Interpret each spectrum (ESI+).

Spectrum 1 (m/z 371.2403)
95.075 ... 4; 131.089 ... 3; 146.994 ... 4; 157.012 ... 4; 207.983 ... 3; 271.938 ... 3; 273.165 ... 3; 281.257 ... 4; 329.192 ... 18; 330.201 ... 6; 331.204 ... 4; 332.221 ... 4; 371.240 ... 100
Ion formula probably C18H36NaO6+. It comes off at 4.5 min.

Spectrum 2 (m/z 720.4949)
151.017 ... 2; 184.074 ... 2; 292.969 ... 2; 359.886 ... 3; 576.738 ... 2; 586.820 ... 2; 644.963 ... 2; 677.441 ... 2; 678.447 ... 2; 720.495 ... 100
Ion formula probably C41H71NO7P+. It comes off at 6.4 min.

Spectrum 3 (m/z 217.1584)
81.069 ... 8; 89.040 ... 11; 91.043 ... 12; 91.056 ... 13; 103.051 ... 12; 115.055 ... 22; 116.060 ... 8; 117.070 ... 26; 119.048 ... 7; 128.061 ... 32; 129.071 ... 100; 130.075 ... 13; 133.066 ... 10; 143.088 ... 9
The ion is C15H21O+. It comes off at 6.5 min.

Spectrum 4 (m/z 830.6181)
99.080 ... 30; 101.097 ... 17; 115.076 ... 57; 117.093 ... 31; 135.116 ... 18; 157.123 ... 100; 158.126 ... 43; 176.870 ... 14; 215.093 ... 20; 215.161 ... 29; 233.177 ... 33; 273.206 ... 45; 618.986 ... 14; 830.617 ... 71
Ion formula probably C42H88NO14+. This spectrum alone may not be enough to confirm it. It comes off at 6.9 min.
Fragment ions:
99.080: C6H11O+
101.097: C6H13O+
115.076: C6H11O2+
135.116: C10H15+
157.123: C9H17O2+
215.093: C13H13NO2+•
233.177: C15H23NO+•
273.206: C15H29O4+
830.617: precursor

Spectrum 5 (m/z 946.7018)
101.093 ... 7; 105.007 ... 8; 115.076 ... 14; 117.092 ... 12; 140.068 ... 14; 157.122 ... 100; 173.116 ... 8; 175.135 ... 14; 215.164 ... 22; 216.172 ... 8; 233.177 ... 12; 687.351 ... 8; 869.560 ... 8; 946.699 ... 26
Fragments with one fitting formula: 115.076 C6H11O2+. It comes off at 7.3 min.

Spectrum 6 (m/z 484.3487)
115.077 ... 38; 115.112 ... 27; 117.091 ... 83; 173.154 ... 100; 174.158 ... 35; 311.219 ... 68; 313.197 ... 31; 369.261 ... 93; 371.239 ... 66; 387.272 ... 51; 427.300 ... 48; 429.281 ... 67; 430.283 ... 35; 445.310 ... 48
Fragments with one fitting formula: 117.091 C6H13O2+, 115.112 C7H15O+. It comes off at 7.8 min.

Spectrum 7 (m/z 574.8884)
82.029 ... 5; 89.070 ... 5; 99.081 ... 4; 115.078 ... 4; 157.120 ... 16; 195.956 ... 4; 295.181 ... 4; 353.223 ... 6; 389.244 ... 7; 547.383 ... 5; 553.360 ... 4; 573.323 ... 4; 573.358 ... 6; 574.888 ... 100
Fragments with one fitting formula: 99.081 C6H11O+, 82.029 C4H4NO+. It comes off at 7.9 min.

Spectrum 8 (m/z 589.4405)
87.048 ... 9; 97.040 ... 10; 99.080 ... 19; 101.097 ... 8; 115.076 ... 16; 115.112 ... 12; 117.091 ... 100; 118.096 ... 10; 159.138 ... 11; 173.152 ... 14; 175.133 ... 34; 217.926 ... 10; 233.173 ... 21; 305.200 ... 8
Fragments with one fitting formula: 115.076 C6H11O2+, 101.097 C6H13O+, 97.040 C4H5N2O+. It comes off at 8.5 min.

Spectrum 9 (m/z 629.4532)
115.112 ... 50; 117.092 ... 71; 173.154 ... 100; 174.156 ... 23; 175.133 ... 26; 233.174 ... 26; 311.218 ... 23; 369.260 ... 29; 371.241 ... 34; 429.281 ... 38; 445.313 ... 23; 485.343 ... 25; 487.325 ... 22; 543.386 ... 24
Fragments with one fitting formula: 117.092 C6H13O2+, 115.112 C7H15O+. It comes off at 8.6 min.

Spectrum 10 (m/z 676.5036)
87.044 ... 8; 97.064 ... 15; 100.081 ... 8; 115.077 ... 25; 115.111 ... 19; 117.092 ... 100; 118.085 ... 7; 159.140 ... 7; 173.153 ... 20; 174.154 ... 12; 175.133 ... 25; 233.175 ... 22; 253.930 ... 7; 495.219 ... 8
Fragments with one fitting formula: 117.092 C6H13O2+, 87.044 C4H7O2+. It comes off at 9.0 min.

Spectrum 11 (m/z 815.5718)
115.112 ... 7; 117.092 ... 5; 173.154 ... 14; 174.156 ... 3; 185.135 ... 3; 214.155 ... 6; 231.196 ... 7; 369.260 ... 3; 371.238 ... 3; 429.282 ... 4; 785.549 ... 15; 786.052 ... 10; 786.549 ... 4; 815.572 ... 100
Fragments with one fitting formula: 117.092 C6H13O2+, 115.112 C7H15O+. It comes off at 9.6 min.

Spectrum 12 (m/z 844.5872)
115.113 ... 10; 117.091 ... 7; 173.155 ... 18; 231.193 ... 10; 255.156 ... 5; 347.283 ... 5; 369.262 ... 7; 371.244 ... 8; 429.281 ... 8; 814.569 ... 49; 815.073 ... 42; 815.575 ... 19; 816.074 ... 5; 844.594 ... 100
Fragments with one fitting formula: 115.113 C7H15O+. It comes off at 9.7 min.

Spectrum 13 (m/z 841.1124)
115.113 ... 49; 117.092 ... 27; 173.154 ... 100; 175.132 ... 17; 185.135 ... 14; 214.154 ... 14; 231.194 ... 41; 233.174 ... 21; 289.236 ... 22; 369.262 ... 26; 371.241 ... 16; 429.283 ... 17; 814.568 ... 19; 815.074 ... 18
Fragments with one fitting formula: 117.092 C6H13O2+, 115.113 C7H15O+. It comes off at 9.7 min.

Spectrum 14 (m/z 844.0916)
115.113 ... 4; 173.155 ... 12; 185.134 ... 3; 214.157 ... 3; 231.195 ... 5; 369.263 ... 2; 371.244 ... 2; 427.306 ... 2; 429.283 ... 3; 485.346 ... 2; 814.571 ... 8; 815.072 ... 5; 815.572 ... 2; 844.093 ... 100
Fragments with one fitting formula: 115.113 C7H15O+. It comes off at 9.7 min.

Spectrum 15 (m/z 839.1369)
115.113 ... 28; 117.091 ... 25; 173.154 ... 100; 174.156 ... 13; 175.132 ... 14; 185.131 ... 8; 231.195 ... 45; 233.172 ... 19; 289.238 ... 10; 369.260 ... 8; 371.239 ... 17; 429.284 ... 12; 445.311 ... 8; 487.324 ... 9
Fragments with one fitting formula: 117.091 C6H13O2+, 115.113 C7H15O+. It comes off at 9.7 min.

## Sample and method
Source: Homo sapiens
Instrument: maXis
Preparation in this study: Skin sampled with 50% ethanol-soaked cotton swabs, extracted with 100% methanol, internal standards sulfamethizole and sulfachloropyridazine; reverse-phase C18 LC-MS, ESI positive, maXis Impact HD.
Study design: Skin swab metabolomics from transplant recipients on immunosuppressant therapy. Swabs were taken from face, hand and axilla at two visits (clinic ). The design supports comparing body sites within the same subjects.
Time: clinic visit
Clinical group: transplant recipients, chronic illness
Side: Right
Extract: methanol 100%
Treatment: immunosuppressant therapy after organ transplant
Material: axilla skin swab
Method: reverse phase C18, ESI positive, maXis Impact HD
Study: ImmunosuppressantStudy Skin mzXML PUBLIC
